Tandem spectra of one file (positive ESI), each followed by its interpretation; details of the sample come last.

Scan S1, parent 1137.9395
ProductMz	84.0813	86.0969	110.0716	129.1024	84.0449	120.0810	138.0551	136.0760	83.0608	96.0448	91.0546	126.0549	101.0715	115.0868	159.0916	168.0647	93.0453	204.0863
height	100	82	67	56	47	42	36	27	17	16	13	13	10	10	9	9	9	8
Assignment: Small ions: 159.0916 C10H11N2+, 136.0760 C8H10NO+, 120.0810 C8H10N+, 115.0868 C5H11N2O+, 110.0716 C5H8N3+, 101.0715 C4H9N2O+, 96.0448 C5H6NO+, 93.0453 C5H5N2+, 91.0546 C7H7+, 86.0969 C5H12N+, 84.0813 C5H10N+, 84.0449 C4H6NO+, 83.0608 C4H7N2+. Often a marker: 136.0760 (tyrosine immonium), 120.0810 (phenylalanine immonium), 110.0716 (histidine immonium); isomers are possible. Eluted at 6.0 min.

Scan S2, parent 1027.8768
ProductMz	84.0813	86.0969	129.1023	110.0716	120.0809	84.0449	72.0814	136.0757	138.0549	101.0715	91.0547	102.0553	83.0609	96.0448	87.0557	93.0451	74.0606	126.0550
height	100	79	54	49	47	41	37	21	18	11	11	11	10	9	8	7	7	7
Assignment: Small ions: 120.0809 C8H10N+, 110.0716 C5H8N3+, 102.0553 C4H8NO2+, 101.0715 C4H9N2O+, 96.0448 C5H6NO+, 93.0451 C5H5N2+, 91.0547 C7H7+, 87.0557 C3H7N2O+, 86.0969 C5H12N+, 84.0813 C5H10N+, 84.0449 C4H6NO+, 83.0609 C4H7N2+, 74.0606 C3H8NO+, 72.0814 C4H10N+. Often a marker: 120.0809 (phenylalanine immonium), 110.0716 (histidine immonium), 86.0969 (leucine or isoleucine immonium); isomers are possible. Eluted at 6.0 min.

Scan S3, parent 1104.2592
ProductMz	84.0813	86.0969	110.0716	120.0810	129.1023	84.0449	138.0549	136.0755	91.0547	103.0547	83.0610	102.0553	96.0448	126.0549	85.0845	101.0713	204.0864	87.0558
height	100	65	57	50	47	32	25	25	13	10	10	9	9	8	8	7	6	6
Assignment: Small ions: 120.0810 C8H10N+, 110.0716 C5H8N3+, 103.0547 C8H7+, 102.0553 C4H8NO2+, 101.0713 C4H9N2O+, 96.0448 C5H6NO+, 91.0547 C7H7+, 87.0558 C3H7N2O+, 86.0969 C5H12N+, 84.0813 C5H10N+, 84.0449 C4H6NO+, 83.0610 C4H7N2+. Often a marker: 120.0810 (phenylalanine immonium), 110.0716 (histidine immonium), 86.0969 (leucine or isoleucine immonium); isomers are possible. Eluted at 6.1 min.

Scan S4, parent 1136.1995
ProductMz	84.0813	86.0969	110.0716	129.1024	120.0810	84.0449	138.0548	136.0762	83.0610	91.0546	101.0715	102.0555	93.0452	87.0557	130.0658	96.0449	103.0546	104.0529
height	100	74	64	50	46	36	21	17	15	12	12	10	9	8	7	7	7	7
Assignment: Small ions: 136.0762 C8H10NO+, 130.0658 C9H8N+, 120.0810 C8H10N+, 110.0716 C5H8N3+, 103.0546 C8H7+, 102.0555 C4H8NO2+, 101.0715 C4H9N2O+, 96.0449 C5H6NO+, 93.0452 C5H5N2+, 91.0546 C7H7+, 87.0557 C3H7N2O+, 86.0969 C5H12N+, 84.0813 C5H10N+, 84.0449 C4H6NO+, 83.0610 C4H7N2+. Often a marker: 136.0762 (tyrosine immonium), 120.0810 (phenylalanine immonium), 110.0716 (histidine immonium); isomers are possible. Eluted at 6.1 min.

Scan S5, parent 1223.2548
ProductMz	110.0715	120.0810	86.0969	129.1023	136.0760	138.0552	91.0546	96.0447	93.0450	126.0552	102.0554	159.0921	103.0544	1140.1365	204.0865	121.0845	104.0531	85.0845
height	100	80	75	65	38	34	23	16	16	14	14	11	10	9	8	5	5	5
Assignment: Small ions: 159.0921 C10H11N2+, 138.0552 C7H8NO2+, 136.0760 C8H10NO+, 126.0552 C6H8NO2+, 120.0810 C8H10N+, 110.0715 C5H8N3+, 103.0544 C8H7+, 102.0554 C4H8NO2+, 96.0447 C5H6NO+, 93.0450 C5H5N2+, 91.0546 C7H7+, 86.0969 C5H12N+. Often a marker: 136.0760 (tyrosine immonium), 120.0810 (phenylalanine immonium), 110.0715 (histidine immonium); isomers are possible. Eluted at 6.1 min.

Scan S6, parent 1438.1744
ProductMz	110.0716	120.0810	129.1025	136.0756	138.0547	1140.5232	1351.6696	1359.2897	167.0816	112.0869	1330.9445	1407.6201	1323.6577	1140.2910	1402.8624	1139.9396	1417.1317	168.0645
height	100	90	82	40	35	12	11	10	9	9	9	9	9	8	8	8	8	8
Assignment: Small ions: 129.1025 C6H13N2O+, 120.0810 C8H10N+, 112.0869 C5H10N3+, 110.0716 C5H8N3+. Often a marker: 120.0810 (phenylalanine immonium), 110.0716 (histidine immonium); isomers are possible. Eluted at 6.1 min.

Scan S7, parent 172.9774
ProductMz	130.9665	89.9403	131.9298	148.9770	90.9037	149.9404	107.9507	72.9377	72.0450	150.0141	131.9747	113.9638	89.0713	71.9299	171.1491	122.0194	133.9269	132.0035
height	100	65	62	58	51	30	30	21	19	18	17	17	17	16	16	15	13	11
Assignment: Likely inorganic or metal-containing ion. (p = 0.80). Eluted at 6.8 min.

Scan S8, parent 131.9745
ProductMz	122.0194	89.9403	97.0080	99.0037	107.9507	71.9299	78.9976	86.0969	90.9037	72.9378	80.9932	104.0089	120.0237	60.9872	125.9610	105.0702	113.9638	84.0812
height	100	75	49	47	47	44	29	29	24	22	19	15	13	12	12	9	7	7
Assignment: Likely inorganic or metal-containing ion. This scan alone may not settle the call. (p = 0.78). Eluted at 7.2 min.

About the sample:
Sample origin: Mus musculus
Acquired on: Q Exactive
Extract: methanol-water (1:1)
Latitude and longitude as deposited: 35.19 N, 97.44 W
Material: heart slices
Method: C8 column, positive mode, Q Exactive
Dataset: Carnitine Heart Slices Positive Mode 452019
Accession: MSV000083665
